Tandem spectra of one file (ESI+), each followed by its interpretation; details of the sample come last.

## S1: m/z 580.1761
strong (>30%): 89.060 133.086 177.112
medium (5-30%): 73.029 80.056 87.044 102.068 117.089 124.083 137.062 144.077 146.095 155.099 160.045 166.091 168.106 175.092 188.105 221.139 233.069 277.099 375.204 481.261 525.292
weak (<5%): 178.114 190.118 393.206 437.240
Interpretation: Small ions: 133.086 C6H13O3+, 89.060 C4H9O2+, 87.044 C4H7O2+, 73.029 C3H5O2+. No confident formula. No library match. Retention time: 3.3 min.

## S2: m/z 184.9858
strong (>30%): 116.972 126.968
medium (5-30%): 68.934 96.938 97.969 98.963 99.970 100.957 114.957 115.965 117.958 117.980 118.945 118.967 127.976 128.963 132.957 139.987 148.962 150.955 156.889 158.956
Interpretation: Likely inorganic or metal-containing ion. (p = 0.80). Retention time: 6.0 min.

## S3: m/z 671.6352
strong (>30%): 135.118 [C10H15+] 149.134 163.148 [C12H19+] 247.243 [C18H31+] 265.254 283.265 [C18H35O2+] 371.367 [C27H47+] 372.373
medium (5-30%): 95.085 [C7H11+] 109.102 [C8H13+] 111.117 [C8H15+] 121.101 [C9H13+] 123.118 [C9H15+] 125.132 [C9H17+] 137.135 151.149 [C11H19+] 165.163 177.165 [C13H21+] 191.180 [C14H23+] 193.196 203.180 [C15H23+] 207.210 245.226 [C18H29+] 261.259 [C19H33+] 275.276 284.270 299.258 [C18H35O3+] 668.634
Interpretation: Ion formula probably C45H83O3+. (p = 0.59). Retention time: 7.4 min.
Chance of each structure for C45H82O3 [M+H]+: CCCCCCC(O)CCCCCCCCCCC(=O)OC1CCC2(C)C(CCC3C2CCC2(C)C(C(C)CCCC(C)C)CCC32)C1 (10%) | CCCCCCC(O)CCCCCCCCCCC(=O)OCC(C)CCCC(C)C1CCC2C3CCC4CCCCC4(C)C3CCC12C (in silico) (4%) | something else (86%)

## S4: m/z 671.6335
strong (>30%): 95.086 [C7H11+] 109.102 [C8H13+] 135.117 [C10H15+] 149.132 [C11H17+] 163.149 [C12H19+] 247.243 [C18H31+] 265.253 [C18H33O+] 283.264 [C18H35O2+] 371.367 [C27H47+]
medium (5-30%): 81.070 [C6H9+] 97.101 [C7H13+] 111.117 [C8H15+] 121.102 [C9H13+] 123.117 [C9H15+] 137.133 [C10H17+] 151.148 [C11H19+] 165.165 [C12H21+] 177.164 [C13H21+] 179.179 [C13H23+] 191.180 [C14H23+] 203.180 [C15H23+] 205.197 217.195 [C16H25+] 245.227 [C18H29+] 266.258 275.273 [C20H35+] 299.256 372.372
Interpretation: Ion formula probably C45H83O3+. (p = 0.59). Retention time: 7.9 min.
Chance of each structure for C45H82O3 [M+H]+: CCCCCCC(O)CCCCCCCCCCC(=O)OC1CCC2(C)C(CCC3C2CCC2(C)C(C(C)CCCC(C)C)CCC32)C1 (10%) | CCCCCCC(O)CCCCCCCCCCC(=O)OCC(C)CCCC(C)C1CCC2C3CCC4CCCCC4(C)C3CCC12C (in silico) (4%) | something else (86%)

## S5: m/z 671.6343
strong (>30%): 109.101 [C8H13+] 135.117 [C10H15+] 149.133 [C11H17+] 163.149 [C12H19+] 177.164 [C13H21+] 247.243 [C18H31+] 265.252 [C18H33O+] 283.264 [C18H35O2+] 371.369 [C27H47+] 372.371
medium (5-30%): 95.086 [C7H11+] 97.101 [C7H13+] 111.117 [C8H15+] 121.101 [C9H13+] 123.118 [C9H15+] 137.133 [C10H17+] 151.147 153.127 [C10H17O+] 165.165 179.179 [C13H23+] 191.180 [C14H23+] 203.180 [C15H23+] 205.195 [C15H25+] 207.210 [C15H27+] 217.195 [C16H25+] 231.211 [C17H27+] 245.226 [C18H29+] 266.256
Interpretation: Ion formula probably C45H83O3+. (p = 0.59). Retention time: 8.4 min.
Chance of each structure for C45H82O3 [M+H]+: CCCCCCC(O)CCCCCCCCCCC(=O)OC1CCC2(C)C(CCC3C2CCC2(C)C(C(C)CCCC(C)C)CCC32)C1 (10%) | CCCCCCC(O)CCCCCCCCCCC(=O)OCC(C)CCCC(C)C1CCC2C3CCC4CCCCC4(C)C3CCC12C (in silico) (4%) | something else (86%)

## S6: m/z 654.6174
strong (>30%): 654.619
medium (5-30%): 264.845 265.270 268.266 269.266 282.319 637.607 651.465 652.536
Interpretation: Ion formula probably C44H80NO2+. This scan alone may not settle the call. Retention time: 9.0 min.

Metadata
Run details: blank injection
